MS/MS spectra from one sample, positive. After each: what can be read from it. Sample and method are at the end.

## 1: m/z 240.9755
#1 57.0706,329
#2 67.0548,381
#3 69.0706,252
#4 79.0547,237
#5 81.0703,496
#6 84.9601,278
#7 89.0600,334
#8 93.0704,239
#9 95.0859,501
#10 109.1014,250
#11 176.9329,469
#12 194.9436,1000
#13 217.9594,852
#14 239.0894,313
Unassigned. RT = 2.1 min

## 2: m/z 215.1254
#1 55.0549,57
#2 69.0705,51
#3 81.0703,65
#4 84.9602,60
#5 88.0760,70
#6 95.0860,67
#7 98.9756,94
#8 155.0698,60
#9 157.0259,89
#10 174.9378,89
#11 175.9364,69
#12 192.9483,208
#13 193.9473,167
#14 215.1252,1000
Ion formula probably C9H20NaO4+. This spectrum alone may not be enough to confirm it. RT = 2.0 min

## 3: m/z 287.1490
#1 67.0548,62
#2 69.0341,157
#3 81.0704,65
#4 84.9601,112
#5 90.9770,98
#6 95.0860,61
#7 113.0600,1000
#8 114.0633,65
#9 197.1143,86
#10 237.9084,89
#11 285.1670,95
Assigned ions: 113.0600 C6H9O2+, 95.0860 C7H11+, 81.0704 C6H9+, 69.0341 C4H5O+, 67.0548 C5H7+. [M+H]+ of C14H22O6; a weak lead is C=C(C)C(=O)OCCOCCOCCOC(=O)C(=C)C or something close to it. RT = 2.2 min.
Ranked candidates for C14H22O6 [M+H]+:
- C=C(C)C(=O)OCCOCCOCCOC(=O)C(=C)C, p=0.30
- none of these, p=0.70

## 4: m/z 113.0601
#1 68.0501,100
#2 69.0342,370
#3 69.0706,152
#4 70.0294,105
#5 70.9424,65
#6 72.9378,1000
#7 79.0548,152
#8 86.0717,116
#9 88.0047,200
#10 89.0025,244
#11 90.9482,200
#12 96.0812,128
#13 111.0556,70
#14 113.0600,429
Losses from the precursor: CO2 to 69.0706. Ion formula C6H9O2+; adduct and structure open. May be an in-source fragment. Some main peaks are unassigned, so the spectrum may be mixed. RT = 2.2 min

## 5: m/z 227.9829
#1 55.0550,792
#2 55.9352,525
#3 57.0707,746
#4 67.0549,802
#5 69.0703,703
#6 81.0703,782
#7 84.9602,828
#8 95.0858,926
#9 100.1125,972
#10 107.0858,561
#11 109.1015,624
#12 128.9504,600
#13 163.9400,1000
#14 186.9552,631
Probably not a sample metabolite as such: iron adduct ion, FeC6H8N2O4+. This scan alone may not settle the call. RT = 2.1 min

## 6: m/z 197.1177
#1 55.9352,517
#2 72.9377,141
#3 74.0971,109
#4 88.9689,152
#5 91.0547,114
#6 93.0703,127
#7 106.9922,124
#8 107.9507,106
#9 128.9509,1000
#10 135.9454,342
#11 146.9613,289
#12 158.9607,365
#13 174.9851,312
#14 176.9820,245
Ion formula probably C11H17O3+. This spectrum alone may not be enough to confirm it. Some main peaks are unassigned, so the spectrum may be mixed. RT = 2.2 min

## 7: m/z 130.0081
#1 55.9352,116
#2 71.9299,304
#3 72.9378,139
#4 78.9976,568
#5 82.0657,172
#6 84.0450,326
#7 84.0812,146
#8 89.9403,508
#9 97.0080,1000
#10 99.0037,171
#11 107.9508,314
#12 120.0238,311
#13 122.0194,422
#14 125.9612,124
Unknown. RT = 2.1 min

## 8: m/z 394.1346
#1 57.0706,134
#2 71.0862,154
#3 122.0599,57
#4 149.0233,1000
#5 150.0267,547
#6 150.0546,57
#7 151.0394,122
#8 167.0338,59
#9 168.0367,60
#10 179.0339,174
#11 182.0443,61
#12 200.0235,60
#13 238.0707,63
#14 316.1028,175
Fragment formulas: 316.1028 C13H18NO8+, 179.0339 C9H7O4+, 149.0233 C8H5O3+, 71.0862 C5H11+. Likely formula C15H23NO11 ([M+H]+, ion C15H24NO11+). RT = 2.0 min.
Ranked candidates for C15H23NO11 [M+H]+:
- CC(=O)NC1C(O)CC(O)(C(=O)O)OC1C(OC(C)=O)C(O)COC(C)=O, p=0.18
- CC(=O)NC(C(O)CC(=O)C(=O)O)C(O)C(OC(C)=O)C(O)COC(C)=O, p=0.04
- CC(=O)NC1C(O)CC(O)(C(=O)O)OC1C(O)C(COC(C)=O)OC(C)=O, p=0.04
- none of these, p=0.74

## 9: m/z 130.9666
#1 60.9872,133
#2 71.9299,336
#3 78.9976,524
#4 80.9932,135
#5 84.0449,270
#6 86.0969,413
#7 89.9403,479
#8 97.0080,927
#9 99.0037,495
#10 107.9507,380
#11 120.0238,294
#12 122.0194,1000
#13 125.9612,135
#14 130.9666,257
Probably not a sample metabolite as such: iron adduct ion, FeC2H5NO2+. This scan alone may not settle the call. RT = 2.1 min

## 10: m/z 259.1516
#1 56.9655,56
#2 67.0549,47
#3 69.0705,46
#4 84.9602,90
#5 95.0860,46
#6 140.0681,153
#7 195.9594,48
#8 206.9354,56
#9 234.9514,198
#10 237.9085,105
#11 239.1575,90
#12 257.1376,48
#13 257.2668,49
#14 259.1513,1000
Fragments with one fitting formula: 95.0860 C7H11+, 69.0705 C5H9+, 67.0549 C5H7+. RT = 2.2 min

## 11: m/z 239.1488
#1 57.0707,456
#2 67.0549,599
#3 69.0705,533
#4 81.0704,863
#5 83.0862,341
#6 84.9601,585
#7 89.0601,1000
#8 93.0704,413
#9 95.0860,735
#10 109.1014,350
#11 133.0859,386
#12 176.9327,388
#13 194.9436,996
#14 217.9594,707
Assigned ions: 89.0601 C4H9O2+, 81.0704 C6H9+. Ion formula probably C10H23O6+. RT = 2.0 min.
Ranked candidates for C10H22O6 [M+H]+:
- pentaethylene glycol, OCCOCCOCCOCCOCCO, p=0.21
- none of these, p=0.79

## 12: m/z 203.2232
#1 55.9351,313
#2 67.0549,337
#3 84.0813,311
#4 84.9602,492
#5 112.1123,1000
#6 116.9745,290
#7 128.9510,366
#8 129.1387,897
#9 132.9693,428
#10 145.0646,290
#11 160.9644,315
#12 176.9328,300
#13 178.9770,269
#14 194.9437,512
Main product ions: 129.1387 C7H17N2+, 84.0813 C5H10N+, 67.0549 C5H7+. Ion formula probably C10H27N4+. Some main peaks are unassigned, so the spectrum may be mixed. RT = 2.1 min

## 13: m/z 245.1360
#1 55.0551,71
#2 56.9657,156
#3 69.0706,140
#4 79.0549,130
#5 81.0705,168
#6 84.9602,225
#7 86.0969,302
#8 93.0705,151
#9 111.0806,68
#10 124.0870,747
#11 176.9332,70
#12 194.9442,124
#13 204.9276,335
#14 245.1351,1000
Fragments with one fitting formula: 124.0870 C6H10N3+, 93.0705 C7H9+, 86.0969 C5H12N+, 81.0705 C6H9+, 79.0549 C6H7+, 69.0706 C5H9+, 55.0551 C4H7+. RT = 2.2 min

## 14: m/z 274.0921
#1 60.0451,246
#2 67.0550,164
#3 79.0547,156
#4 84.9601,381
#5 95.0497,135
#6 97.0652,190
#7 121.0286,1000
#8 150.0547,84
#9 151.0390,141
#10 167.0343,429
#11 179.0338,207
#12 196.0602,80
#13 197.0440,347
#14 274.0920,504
Peaks explained: 167.0343 C8H7O4+, 121.0286 C7H5O2+. [M+H-H2O]+ of C11H17NO8; a weak lead is 5-N-Acetyl-2-deoxy-2,3-didehydro-neuraminic acid, CC(=O)NC1C(O)C=C(C(=O)O)OC1C(O)C(O)CO or something close to it. RT = 2.1 min.
Ranked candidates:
- 5-N-Acetyl-2-deoxy-2,3-didehydro-neuraminic acid, CC(=O)NC1C(O)C=C(C(=O)O)OC1C(O)C(O)CO as [M+H-H2O]+, p=0.41
- N-acetylneuraminate, CC(=O)NC1C(O)CC(O)(C(=O)O)OC1C(O)C(O)CO as [M+H-2H2O]+, p=0.24
- CC(=O)NC1C2CC(O)(OC1C(O)C(O)CO)C(=O)O2 as [M+H-H2O]+, p=0.07
- none of these, p=0.28

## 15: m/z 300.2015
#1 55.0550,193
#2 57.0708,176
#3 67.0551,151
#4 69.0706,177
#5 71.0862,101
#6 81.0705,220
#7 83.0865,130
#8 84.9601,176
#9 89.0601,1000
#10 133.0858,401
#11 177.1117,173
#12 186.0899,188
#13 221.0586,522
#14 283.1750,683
Losses from the precursor: NH3 to 283.1750. Fragment formulas: 283.1750 C12H27O7+, 133.0858 C6H13O3+, 89.0601 C4H9O2+. Ion formula probably C12H30NO7+. RT = 2.1 min.
Ranked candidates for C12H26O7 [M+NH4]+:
- Hexaethylene glycol, OCCOCCOCCOCCOCCOCCO, p=0.30
- none of these, p=0.70

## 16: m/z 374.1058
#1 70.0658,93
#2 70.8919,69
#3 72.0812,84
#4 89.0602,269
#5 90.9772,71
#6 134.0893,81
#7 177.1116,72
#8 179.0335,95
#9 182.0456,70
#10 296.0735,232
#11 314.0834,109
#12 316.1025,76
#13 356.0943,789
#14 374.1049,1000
Fragment formulas: 296.0735 C11H15NNaO7+, 89.0602 C4H9O2+. Likely formula C13H21NO10 ([M+Na]+, ion C13H21NNaO10+). RT = 2.2 min

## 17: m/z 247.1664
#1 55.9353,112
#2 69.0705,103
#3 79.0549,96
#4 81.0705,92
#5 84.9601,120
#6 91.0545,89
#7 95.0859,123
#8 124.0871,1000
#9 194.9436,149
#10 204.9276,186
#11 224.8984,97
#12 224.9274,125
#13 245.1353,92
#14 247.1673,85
Ion formula probably C12H19N6+. This scan alone may not settle the call. RT = 2.1 min

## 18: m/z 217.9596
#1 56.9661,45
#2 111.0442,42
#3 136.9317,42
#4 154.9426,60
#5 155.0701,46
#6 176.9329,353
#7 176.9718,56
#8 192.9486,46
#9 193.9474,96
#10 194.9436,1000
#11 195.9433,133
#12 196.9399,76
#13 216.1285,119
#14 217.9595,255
Likely inorganic or metal-containing ion. RT = 2.1 min

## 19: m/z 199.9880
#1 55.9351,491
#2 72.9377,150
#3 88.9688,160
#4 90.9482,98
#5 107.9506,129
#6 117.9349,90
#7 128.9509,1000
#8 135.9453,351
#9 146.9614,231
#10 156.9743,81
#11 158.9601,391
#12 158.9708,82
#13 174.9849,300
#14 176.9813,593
Likely inorganic or metal-containing ion. RT = 2.1 min

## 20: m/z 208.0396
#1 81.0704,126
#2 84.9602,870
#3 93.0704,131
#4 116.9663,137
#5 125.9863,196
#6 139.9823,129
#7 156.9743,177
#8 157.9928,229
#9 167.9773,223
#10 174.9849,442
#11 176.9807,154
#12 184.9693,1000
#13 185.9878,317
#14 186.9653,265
Unassigned. RT = 2.1 min

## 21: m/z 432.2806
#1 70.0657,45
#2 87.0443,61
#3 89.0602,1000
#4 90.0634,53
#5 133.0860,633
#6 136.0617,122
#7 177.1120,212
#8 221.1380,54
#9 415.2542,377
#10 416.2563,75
Losses from the precursor: NH3 to 415.2542. Fragments: 415.2542 C18H39O10+, 177.1120 C8H17O4+, 133.0860 C6H13O3+, 89.0602 C4H9O2+. Likely Nonaethylene glycol, OCCOCCOCCOCCOCCOCCOCCOCCOCCO (C18H38O10, [M+NH4]+). Class: Organooxygen compounds. RT = 2.2 min.
Ranked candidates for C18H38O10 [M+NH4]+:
- Nonaethylene glycol, OCCOCCOCCOCCOCCOCCOCCOCCOCCO, p=0.75
- none of these, p=0.25

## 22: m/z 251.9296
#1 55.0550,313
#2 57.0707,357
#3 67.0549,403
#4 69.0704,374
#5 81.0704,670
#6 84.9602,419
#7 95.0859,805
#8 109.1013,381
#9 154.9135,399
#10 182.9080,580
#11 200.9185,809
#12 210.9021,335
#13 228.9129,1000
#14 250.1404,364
No annotation. RT = 2.2 min

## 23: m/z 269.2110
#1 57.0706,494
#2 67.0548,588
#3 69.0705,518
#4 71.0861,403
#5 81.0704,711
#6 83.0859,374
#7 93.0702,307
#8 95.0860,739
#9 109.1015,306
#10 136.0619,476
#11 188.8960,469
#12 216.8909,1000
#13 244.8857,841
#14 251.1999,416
Fragments: 95.0860 C7H11+, 81.0704 C6H9+, 71.0861 C5H11+, 69.0705 C5H9+, 67.0548 C5H7+, 57.0706 C4H9+. Ion formula C16H29O3+; adduct and structure open. RT = 2.1 min

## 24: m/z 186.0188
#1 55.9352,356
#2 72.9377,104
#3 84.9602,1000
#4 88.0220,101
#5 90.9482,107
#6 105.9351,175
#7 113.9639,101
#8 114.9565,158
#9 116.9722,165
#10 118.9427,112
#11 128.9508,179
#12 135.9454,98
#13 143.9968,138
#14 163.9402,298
Likely inorganic or metal-containing ion. RT = 2.1 min

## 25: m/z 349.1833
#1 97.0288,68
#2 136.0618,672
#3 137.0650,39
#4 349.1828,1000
Ion formula C14H30NaO8+; adduct and structure open. Another ion of the same compound would help confirm this. RT = 2.1 min

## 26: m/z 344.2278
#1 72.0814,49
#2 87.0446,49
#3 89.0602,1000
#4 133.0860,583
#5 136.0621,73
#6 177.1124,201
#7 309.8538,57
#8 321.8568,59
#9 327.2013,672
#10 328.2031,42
Fragment formulas: 327.2013 C14H31O8+, 177.1124 C8H17O4+, 133.0860 C6H13O3+, 89.0602 C4H9O2+, 87.0446 C4H7O2+. Likely heptaethylene glycol, OCCOCCOCCOCCOCCOCCOCCO (C14H30O8, [M+NH4]+). Class: Organooxygen compounds. RT = 2.1 min.
Ranked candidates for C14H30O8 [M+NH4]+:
- heptaethylene glycol, OCCOCCOCCOCCOCCOCCOCCO, p=0.72
- none of these, p=0.28

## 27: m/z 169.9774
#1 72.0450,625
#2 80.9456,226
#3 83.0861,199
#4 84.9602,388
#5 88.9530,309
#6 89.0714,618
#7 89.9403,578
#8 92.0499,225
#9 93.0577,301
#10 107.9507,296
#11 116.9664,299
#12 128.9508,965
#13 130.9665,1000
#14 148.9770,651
Likely inorganic or metal-containing ion. RT = 2.1 min

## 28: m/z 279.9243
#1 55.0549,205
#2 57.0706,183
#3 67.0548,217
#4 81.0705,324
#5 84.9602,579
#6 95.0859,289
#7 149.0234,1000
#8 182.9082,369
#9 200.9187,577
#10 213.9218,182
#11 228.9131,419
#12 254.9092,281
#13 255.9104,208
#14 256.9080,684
Fragments with one fitting formula: 67.0548 C5H7+, 57.0706 C4H9+, 55.0549 C4H7+. RT = 2.1 min

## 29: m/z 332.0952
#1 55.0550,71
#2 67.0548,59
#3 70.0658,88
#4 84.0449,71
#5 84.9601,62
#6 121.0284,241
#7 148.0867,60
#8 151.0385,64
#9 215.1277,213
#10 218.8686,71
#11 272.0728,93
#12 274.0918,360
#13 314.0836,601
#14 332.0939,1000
Fragments with one fitting formula: 148.0867 C8H10N3+, 84.0449 C4H6NO+, 70.0658 C4H8N+, 67.0548 C5H7+, 55.0550 C4H7+. RT = 2.2 min

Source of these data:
Instrument: Q Exactive
Sample: run type: blank; method: C8 column, positive mode, Q Exactive
Project: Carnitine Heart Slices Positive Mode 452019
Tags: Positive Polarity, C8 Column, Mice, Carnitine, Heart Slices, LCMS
